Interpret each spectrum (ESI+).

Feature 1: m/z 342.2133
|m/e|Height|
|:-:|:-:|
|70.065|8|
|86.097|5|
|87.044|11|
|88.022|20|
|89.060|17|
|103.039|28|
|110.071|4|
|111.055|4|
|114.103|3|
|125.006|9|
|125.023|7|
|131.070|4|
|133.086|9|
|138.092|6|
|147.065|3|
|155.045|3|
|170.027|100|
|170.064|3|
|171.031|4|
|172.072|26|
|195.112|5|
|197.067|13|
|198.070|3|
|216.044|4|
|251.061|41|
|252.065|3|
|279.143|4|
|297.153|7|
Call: Best ion formula, uncertain: C14H32NO8+. A better scan would help confirm this. Some main peaks are unassigned, so the spectrum may be mixed. Retention time: 61 s.

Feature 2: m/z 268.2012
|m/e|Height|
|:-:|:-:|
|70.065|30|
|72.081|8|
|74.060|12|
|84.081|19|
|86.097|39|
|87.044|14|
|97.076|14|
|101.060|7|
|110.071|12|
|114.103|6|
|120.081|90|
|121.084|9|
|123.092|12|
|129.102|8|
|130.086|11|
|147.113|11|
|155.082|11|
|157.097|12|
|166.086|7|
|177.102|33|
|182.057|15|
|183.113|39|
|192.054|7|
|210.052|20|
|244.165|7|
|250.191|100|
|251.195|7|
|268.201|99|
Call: Likely formula C14H22N2O2 ([M+NH4]+, ion C14H26N3O2+). A better scan would help confirm this. Retention time: 62 s.
Assigned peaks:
- 268.201 C14H26N3O2+ (precursor)
- 250.191 C14H24N3O+ loss of H2O
- 183.113 C9H15N2O2+ loss of C5H11N
- 166.086 C9H12NO2+ loss of C5H14N2
- 157.097 C7H13N2O2+ loss of C7H13N
- 155.082 C7H11N2O2+ loss of C7H15N
- 147.113 C6H15N2O2+ loss of C8H11N
- 130.086 C6H12NO2+ loss of C8H14N2
- 129.102 C6H13N2O+ loss of C8H13NO
- 123.092 C7H11N2+ loss of C7H15NO2
- 120.081 C8H10N+ loss of C6H16N2O2
- 114.103 C5H12N3+ loss of C9H14O2
- 110.071 C5H8N3+ loss of C9H18O2
- 101.060 C5H9O2+ loss of C9H17N3
- 97.076 C5H9N2+ loss of C9H17NO2
- 87.044 C4H7O2+ loss of C10H19N3
- 86.097 C5H12N+ loss of C9H14N2O2
- 84.081 C5H10N+ loss of C9H16N2O2
- 74.060 C3H8NO+ loss of C11H18N2O
- 72.081 C4H10N+ loss of C10H16N2O2
- 70.065 C4H8N+ loss of C10H18N2O2
Ranked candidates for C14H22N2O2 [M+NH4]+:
- CC(=O)NCCCCCNCc1ccccc1O, p=0.22
- not listed, p=0.78

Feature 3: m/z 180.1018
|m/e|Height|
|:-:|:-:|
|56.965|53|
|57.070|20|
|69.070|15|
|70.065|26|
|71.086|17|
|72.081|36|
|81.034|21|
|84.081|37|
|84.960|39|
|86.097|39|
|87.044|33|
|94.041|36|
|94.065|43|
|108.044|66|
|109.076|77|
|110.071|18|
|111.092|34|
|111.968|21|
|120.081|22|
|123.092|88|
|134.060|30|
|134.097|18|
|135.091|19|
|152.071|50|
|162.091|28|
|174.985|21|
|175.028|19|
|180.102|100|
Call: Likely formula C10H13NO2 ([M+H]+, ion C10H14NO2+). Retention time: 62 s.
Assigned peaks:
- 180.102 C10H14NO2+ (precursor)
- 162.091 C10H12NO+ loss of H2O
- 152.071 C8H10NO2+ loss of C2H4
- 134.097 C9H12N+ loss of CH2O2
- 134.060 C8H8NO+ loss of C2H6O
- 120.081 C8H10N+ loss of C2H4O2
- 108.044 C6H6NO+ loss of C4H8O
- 94.065 C6H8N+ loss of C4H6O2
- 94.041 C6H6O+•
- 87.044 C4H7O2+ loss of C6H7N
- 84.081 C5H10N+ loss of C5H4O2
- 81.034 C5H5O+ loss of C5H9NO
- 72.081 C4H10N+ loss of C6H4O2
- 71.086 C5H11+ loss of C5H3NO2
- 70.065 C4H8N+ loss of C6H6O2
- 69.070 C5H9+ loss of C5H5NO2
- 57.070 C4H9+ loss of C6H5NO2

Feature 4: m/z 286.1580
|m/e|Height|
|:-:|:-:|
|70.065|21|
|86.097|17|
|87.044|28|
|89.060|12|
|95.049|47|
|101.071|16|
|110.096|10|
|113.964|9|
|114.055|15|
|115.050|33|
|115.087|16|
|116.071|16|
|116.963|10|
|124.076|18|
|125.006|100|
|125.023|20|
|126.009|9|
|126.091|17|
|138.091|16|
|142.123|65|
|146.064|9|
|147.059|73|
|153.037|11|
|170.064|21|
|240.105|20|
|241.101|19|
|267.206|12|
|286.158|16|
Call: Losses from the precursor: C2H7N to 241.101. Small ions: 142.123 C8H16NO+, 138.091 C8H12NO+, 126.091 C7H12NO+, 124.076 C7H10NO+, 116.071 C5H10NO2+, 115.087 C5H11N2O+, 115.050 C4H7N2O2+, 114.055 C5H8NO2+, 110.096 C7H12N+, 101.071 C4H9N2O+, 95.049 C6H7O+, 89.060 C4H9O2+, 87.044 C4H7O2+, 86.097 C5H12N+, 70.065 C4H8N+. Often a marker: 86.097 (leucine or isoleucine immonium), 70.065 (proline immonium); isomers are possible. Formula candidates: C13H24N3O2S+, score 0.22. Retention time: 63 s.

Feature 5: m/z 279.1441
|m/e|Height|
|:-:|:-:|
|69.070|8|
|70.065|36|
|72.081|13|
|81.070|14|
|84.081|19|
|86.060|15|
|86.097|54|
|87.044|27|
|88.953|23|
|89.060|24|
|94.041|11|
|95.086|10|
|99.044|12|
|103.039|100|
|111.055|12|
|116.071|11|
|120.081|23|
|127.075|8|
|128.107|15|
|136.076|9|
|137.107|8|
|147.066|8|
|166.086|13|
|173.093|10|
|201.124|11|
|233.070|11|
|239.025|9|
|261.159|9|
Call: Small ions: 137.107 C8H13N2+, 136.076 C8H10NO+, 128.107 C7H14NO+, 127.075 C7H11O2+, 120.081 C8H10N+, 116.071 C5H10NO2+, 111.055 C5H7N2O+, 103.039 C4H7O3+, 99.044 C5H7O2+, 95.086 C7H11+, 89.060 C4H9O2+, 87.044 C4H7O2+, 86.097 C5H12N+, 86.060 C4H8NO+, 84.081 C5H10N+, 81.070 C6H9+, 72.081 C4H10N+, 70.065 C4H8N+, 69.070 C5H9+. Often a marker: 120.081 (phenylalanine immonium), 89.060 (polyethylene glycol unit), 86.097 (leucine or isoleucine immonium); isomers are possible. Retention time: 63 s.

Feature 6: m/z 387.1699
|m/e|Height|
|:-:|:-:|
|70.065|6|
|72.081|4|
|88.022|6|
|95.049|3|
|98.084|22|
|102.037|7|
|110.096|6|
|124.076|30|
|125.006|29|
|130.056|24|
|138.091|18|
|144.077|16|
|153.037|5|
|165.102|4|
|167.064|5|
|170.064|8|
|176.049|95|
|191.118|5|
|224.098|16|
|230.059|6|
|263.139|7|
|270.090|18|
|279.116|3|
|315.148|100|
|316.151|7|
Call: Small ions: 144.077 C5H10N3O2+, 138.091 C8H12NO+, 124.076 C7H10NO+, 110.096 C7H12N+, 70.065 C4H8N+. Retention time: 64 s.

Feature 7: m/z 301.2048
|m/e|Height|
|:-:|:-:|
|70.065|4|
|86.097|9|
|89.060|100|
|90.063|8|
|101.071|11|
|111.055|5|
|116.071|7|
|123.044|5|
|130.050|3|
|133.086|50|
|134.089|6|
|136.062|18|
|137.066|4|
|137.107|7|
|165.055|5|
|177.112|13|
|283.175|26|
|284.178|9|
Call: Likely Hexaethylene glycol, OCCOCCOCCOCCOCCOCCO (C12H26O7, [M+NH4]+). What was isolated is the M+1 isotope of that ion. Retention time: 64 s.

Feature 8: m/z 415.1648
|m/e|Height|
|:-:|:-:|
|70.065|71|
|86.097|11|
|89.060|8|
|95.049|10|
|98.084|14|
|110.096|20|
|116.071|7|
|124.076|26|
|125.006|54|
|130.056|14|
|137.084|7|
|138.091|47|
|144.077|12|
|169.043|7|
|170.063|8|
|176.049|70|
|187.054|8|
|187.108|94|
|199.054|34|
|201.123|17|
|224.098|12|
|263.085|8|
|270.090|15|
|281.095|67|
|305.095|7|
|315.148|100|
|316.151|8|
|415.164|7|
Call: Likely formula C17H26N4O6S ([M+H]+, ion C17H27N4O6S+). A better scan would help confirm this. Retention time: 64 s.
Assigned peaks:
- 415.164 C17H27N4O6S+ (precursor)
- 315.148 C13H23N4O3S+ loss of C4H4O3
- 305.095 C15H17N2O3S+ loss of C2H10N2O3
- 281.095 C13H17N2O3S+ loss of C4H10N2O3
- 270.090 C11H16N3O3S+ loss of C6H11NO3
- 263.085 C13H15N2O2S+ loss of C4H12N2O4
- 224.098 C11H16N2OS+•
- 201.123 C9H17N2O3+
- 187.108 C8H15N2O3+
- 170.063 C8H12NOS+
- 169.043 C7H9N2OS+
- 144.077 C5H10N3O2+
- 138.091 C8H12NO+
- 125.006 C6H5OS+
- 124.076 C7H10NO+
- 116.071 C5H10NO2+
- 110.096 C7H12N+
- 95.049 C6H7O+
- 89.060 C4H9O2+
- 86.097 C5H12N+
- 70.065 C4H8N+

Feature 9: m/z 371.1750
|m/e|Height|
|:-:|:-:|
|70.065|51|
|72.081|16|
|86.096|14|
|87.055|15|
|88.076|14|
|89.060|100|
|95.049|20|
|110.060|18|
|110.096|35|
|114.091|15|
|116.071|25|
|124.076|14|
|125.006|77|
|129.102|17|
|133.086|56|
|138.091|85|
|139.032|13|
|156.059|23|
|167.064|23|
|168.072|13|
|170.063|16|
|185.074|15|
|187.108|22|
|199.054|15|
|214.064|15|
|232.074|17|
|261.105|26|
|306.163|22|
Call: Small ions: 138.091 C8H12NO+, 129.102 C6H13N2O+, 124.076 C7H10NO+, 116.071 C5H10NO2+, 114.091 C6H12NO+, 110.096 C7H12N+, 110.060 C6H8NO+, 95.049 C6H7O+, 89.060 C4H9O2+, 88.076 C4H10NO+, 87.055 C3H7N2O+, 86.096 C5H12N+, 72.081 C4H10N+, 70.065 C4H8N+. Often a marker: 89.060 (polyethylene glycol unit), 70.065 (proline immonium); isomers are possible. Formula candidates: C16H27N4O4S+, score 0.29. Retention time: 65 s.

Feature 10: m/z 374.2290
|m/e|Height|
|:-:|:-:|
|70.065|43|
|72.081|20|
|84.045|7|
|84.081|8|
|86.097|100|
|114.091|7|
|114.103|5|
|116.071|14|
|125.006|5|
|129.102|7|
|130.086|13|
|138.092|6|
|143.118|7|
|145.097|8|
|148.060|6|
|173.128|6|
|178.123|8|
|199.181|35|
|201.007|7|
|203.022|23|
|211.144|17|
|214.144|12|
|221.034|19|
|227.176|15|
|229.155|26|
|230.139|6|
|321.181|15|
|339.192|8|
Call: Likely formula C17H31N3O6 ([M+H]+, ion C17H32N3O6+). Retention time: 65 s.
Assigned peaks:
- 339.192 C17H27N2O5+ loss of H2O + NH3
- 321.181 C17H25N2O4+ loss of 2 H2O + NH3
- 230.139 C11H20NO4+ loss of C6H12N2O2
- 229.155 C11H21N2O3+ loss of C6H11NO3
- 227.176 C12H23N2O2+ loss of C5H9NO4
- 214.144 C11H20NO3+ loss of C6H12N2O3
- 211.144 C11H19N2O2+ loss of C6H13NO4
- 199.181 C11H23N2O+ loss of C6H9NO5
- 178.123 C11H16NO+ loss of C6H16N2O5
- 173.128 C8H17N2O2+
- 148.060 C5H10NO4+
- 145.097 C6H13N2O2+
- 143.118 C7H15N2O+
- 138.092 C8H12NO+
- 130.086 C6H12NO2+
- 129.102 C6H13N2O+
- 116.071 C5H10NO2+
- 114.103 C5H12N3+
- 114.091 C6H12NO+
- 86.097 C5H12N+
- 84.081 C5H10N+
- 84.045 C4H6NO+
- 72.081 C4H10N+
- 70.065 C4H8N+
Ranked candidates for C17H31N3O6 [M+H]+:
- Leu-Leu-Glu, CC(C)CC(N)C(=O)NC(CC(C)C)C(=O)NC(CCC(=O)O)C(=O)O, p=0.30
- Ile-Ile-Glu, CCC(C)C(N)C(=O)NC(C(=O)NC(CCC(=O)O)C(=O)O)C(C)CC, p=0.16
- Leu-Ile-Glu, CCC(C)C(NC(=O)C(N)CC(C)C)C(=O)NC(CCC(=O)O)C(=O)O, p=0.10
- Ile-Leu-Glu, CCC(C)C(N)C(=O)NC(CC(C)C)C(=O)NC(CCC(=O)O)C(=O)O, p=0.08
- not listed, p=0.36

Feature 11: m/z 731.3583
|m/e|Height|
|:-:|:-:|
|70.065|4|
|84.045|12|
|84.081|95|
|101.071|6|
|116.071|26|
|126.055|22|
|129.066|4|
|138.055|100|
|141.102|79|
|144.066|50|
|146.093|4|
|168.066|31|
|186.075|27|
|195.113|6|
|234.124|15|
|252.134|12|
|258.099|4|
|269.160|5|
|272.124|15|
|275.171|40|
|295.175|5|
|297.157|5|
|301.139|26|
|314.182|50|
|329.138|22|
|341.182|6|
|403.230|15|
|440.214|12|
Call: Small ions: 168.066 C8H10NO3+, 144.066 C6H10NO3+, 141.102 C7H13N2O+, 138.055 C7H8NO2+, 126.055 C6H8NO2+, 116.071 C5H10NO2+, 101.071 C4H9N2O+, 84.081 C5H10N+, 84.045 C4H6NO+. Often a marker: 84.081 (lysine or pipecolate immonium); isomers are possible. Retention time: 66 s.

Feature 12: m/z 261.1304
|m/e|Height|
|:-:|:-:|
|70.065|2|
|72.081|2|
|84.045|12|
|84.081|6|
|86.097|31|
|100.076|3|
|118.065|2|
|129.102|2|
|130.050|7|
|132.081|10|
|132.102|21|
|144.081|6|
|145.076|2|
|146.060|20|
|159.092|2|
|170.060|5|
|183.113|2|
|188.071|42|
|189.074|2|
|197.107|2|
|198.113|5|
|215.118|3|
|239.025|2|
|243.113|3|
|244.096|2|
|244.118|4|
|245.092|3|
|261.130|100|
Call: Small ions: 132.102 C6H14NO2+, 132.081 C9H10N+, 118.065 C8H8N+, 100.076 C5H10NO+, 86.097 C5H12N+, 84.081 C5H10N+, 84.045 C4H6NO+. Often a marker: 86.097 (leucine or isoleucine immonium), 84.045 (glutamate or glutamine fragment); isomers are possible. Retention time: 67 s.

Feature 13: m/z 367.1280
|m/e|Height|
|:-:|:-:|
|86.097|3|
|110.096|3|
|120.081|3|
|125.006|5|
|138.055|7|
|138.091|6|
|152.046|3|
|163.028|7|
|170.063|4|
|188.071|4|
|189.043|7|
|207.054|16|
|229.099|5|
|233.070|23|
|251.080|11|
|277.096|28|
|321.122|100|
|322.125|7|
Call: Losses from the precursor: CH2O2 to 321.122. Formula candidates: C12H23N4O7S+, score 0.51. The first would be C12H22N4O7S as [M+H]+. Under C12H23N4O7S+: fragments: 321.122 C11H21N4O5S+, 277.096 C9H17N4O4S+, 251.080 C7H15N4O4S+, 233.070 C7H13N4O3S+, 207.054 C5H11N4O3S+, 189.043 C5H9N4O2S+, 170.063 C8H12NOS+, 138.091 C8H12NO+, 138.055 C7H8NO2+, 125.006 C6H5OS+. Retention time: 68 s.

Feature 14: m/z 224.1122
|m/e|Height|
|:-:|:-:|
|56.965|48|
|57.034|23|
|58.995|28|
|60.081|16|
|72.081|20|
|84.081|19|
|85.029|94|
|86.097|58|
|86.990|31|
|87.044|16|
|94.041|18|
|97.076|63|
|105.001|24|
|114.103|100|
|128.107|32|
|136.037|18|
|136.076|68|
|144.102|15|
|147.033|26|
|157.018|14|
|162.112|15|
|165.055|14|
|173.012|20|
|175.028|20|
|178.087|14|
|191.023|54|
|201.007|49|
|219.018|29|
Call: Best ion formula, uncertain: C8H18NO6+. Another ion of the same compound would help confirm this. Retention time: 68 s.

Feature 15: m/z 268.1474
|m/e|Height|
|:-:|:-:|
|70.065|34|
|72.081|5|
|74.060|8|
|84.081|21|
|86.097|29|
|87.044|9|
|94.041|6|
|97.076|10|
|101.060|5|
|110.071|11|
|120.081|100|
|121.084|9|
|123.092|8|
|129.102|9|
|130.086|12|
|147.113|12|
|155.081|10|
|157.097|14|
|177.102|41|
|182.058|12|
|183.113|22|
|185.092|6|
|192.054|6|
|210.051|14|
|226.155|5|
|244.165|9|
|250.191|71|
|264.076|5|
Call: Small ions: 129.102 C6H13N2O+, 123.092 C7H11N2+, 120.081 C8H10N+, 110.071 C5H8N3+, 97.076 C5H9N2+, 86.097 C5H12N+, 84.081 C5H10N+, 74.060 C3H8NO+, 72.081 C4H10N+, 70.065 C4H8N+. Often a marker: 120.081 (phenylalanine immonium), 86.097 (leucine or isoleucine immonium), 84.081 (lysine or pipecolate immonium); isomers are possible. Retention time: 68 s.

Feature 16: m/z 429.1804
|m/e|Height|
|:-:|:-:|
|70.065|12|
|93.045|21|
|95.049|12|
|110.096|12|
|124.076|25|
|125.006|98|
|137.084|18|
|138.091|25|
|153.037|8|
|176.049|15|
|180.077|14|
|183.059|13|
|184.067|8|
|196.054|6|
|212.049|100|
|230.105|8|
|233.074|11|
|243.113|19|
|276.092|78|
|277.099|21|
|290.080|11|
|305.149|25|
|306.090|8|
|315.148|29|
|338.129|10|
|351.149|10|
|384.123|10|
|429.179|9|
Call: Losses from the precursor: C2H7N to 384.123. Small ions: 138.091 C8H12NO+, 124.076 C7H10NO+, 110.096 C7H12N+, 95.049 C6H7O+, 93.045 C5H5N2+, 70.065 C4H8N+. Formula candidates: C18H29N4O6S+, score 0.11. Retention time: 68 s.

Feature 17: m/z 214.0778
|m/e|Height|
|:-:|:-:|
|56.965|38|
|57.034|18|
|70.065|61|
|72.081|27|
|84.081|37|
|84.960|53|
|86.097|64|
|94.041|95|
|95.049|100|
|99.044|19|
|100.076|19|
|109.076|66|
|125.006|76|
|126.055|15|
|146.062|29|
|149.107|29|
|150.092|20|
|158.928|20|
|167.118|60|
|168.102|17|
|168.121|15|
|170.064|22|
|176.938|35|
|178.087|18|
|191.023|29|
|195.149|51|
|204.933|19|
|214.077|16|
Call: Small ions: 150.092 C9H12NO+, 149.107 C9H13N2+. Retention time: 69 s.

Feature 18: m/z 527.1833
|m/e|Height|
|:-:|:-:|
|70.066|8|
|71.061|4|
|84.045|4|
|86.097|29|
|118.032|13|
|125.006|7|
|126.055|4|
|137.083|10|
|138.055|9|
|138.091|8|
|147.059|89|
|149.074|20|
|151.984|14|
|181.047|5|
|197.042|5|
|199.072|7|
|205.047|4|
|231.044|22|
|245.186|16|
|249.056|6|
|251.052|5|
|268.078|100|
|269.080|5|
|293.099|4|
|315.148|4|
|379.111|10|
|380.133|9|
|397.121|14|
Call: Likely formula C19H34N4O9S2 ([M+H]+, ion C19H35N4O9S2+). Retention time: 70 s.
Assigned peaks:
- 397.121 C13H25N4O6S2+ loss of C6H10O3
- 379.111 C13H23N4O5S2+ loss of C6H12O4
- 249.056 C16H9O3+
- 245.186 C12H25N2O3+
- 205.047 C7H13N2OS2+
- 199.072 C8H11N2O4+
- 181.047 C5H13N2OS2+
- 151.984 C3H6NO2S2+
- 149.074 C5H13N2OS+
- 147.059 C5H11N2OS+
- 138.091 C8H12NO+
- 138.055 C7H8NO2+
- 137.083 C8H11NO+•
- 125.006 C6H5OS+
- 118.032 C4H8NOS+
- 86.097 C5H12N+
- 84.045 C4H6NO+
- 71.061 C3H7N2+
- 70.066 C4H8N+
Ranked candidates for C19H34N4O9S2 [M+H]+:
- CC(C)(CO)C(O)C(=O)NCCC(=O)NCCSSCC(NC(=O)CCC(N)C(=O)O)C(=O)O (in silico), p=0.21
- not listed, p=0.79

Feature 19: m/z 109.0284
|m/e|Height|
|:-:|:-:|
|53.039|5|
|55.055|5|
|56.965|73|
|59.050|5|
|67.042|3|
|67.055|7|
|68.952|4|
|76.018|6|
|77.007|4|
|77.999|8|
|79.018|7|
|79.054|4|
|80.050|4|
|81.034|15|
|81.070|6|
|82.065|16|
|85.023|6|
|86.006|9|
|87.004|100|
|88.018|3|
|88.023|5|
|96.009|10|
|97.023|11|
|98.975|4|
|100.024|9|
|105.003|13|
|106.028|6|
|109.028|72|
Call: Ion formula C6H5O2+; adduct and structure open. Possibly formed in the source. Some main peaks are unassigned, so the spectrum may be mixed. Retention time: 72 s.

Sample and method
Sample origin: Homo sapiens
Instrument: Q Exactive
Study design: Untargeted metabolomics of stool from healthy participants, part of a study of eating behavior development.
Sample: extract: ethanol-water (9:1); clinical group: healthy; material: stool; method: C18 RP-UHPLC, Q Exactive, positive mode
Project: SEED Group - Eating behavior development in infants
Keywords: Metabolomics
Accession: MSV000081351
